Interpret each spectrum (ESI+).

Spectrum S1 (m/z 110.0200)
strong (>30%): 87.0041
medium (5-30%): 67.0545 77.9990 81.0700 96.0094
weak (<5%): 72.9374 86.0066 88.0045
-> Reads as magnesium adduct ion (MgC2H4N3O+). This scan alone may not settle the call. Confidence 0.90. RT = 206 s

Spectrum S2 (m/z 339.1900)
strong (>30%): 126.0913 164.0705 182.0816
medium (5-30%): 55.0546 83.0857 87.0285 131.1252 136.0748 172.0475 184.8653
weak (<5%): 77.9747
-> Ion formula probably C17H27N2O5+. This ion alone may not settle the call. Confidence 0.67. RT = 206 s.
Peak assignments: 55.0546 C4H7+; 83.0857 C6H11+; 126.0913 C7H12NO+; 136.0748 C8H10NO+; 164.0705 C9H10NO2+; 182.0816 C9H12NO3+

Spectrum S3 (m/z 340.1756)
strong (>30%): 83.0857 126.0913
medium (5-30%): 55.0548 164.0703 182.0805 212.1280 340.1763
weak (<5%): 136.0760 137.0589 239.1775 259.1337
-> Ion formula probably C17H26NO6+. This scan alone may not settle the call. Confidence 0.83. RT = 208 s.
Peak assignments: 55.0548 C4H7+; 83.0857 C6H11+; 126.0913 C7H12NO+; 164.0703 C9H10NO2+; 182.0805 C9H12NO3+; 212.1280 C11H18NO3+; 340.1763 precursor

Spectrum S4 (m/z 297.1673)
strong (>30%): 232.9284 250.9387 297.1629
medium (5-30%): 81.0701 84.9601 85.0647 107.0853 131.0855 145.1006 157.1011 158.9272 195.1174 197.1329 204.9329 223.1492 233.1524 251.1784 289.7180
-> Likely inorganic or metal-containing ion. This scan alone may not settle the call. Confidence 0.78. RT = 208 s

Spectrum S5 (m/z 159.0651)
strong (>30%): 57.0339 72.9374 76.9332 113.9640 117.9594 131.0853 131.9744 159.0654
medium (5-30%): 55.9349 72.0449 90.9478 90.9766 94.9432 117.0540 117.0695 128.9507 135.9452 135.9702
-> Ion formula probably C7H11O4+. This scan alone may not settle the call. RT = 209 s

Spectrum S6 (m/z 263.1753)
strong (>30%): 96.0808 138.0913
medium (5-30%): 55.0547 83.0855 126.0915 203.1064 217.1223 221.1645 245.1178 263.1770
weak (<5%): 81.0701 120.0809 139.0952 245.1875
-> Ion formula probably C15H23N2O2+. Confidence 0.58. RT = 210 s.
Peak assignments: 55.0547 C4H7+; 83.0855 C6H11+; 96.0808 C6H10N+; 126.0915 C7H12NO+; 138.0913 C8H12NO+; 203.1064 C13H15O2+; 217.1223 C14H17O2+; 221.1645 C13H21N2O+; 263.1770 precursor

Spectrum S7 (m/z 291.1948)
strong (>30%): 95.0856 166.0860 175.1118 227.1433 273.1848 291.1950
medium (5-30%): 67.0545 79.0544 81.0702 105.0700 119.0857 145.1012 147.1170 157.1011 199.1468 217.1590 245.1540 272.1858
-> Composition C18H27O3+; not identified further. Confidence 1.00. RT = 210 s.
Peak assignments: 67.0545 C5H7+; 79.0544 C6H7+; 81.0702 C6H9+; 95.0856 C7H11+; 105.0700 C8H9+; 119.0857 C9H11+; 145.1012 C11H13+; 147.1170 C11H15+; 157.1011 C12H13+; 175.1118 C12H15O+; 217.1590 C15H21O+; 227.1433 C16H19O+; 245.1540 C16H21O2+; 273.1848 C18H25O2+; 291.1950 precursor

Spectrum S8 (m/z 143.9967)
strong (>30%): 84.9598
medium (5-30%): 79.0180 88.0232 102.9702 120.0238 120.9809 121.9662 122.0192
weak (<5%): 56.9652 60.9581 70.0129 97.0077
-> Likely inorganic or metal-containing ion. This scan alone may not settle the call. Confidence 0.78. RT = 210 s

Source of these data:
Sample origin: Rattus norvegicus
Instrument: Q Exactive
Preparation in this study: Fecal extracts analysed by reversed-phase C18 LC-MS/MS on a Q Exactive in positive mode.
Setting: chronic disruption of rhythms
Treatment: prebiotic diet
Material: feces
Data set: ONR Primary - Rat - fecal
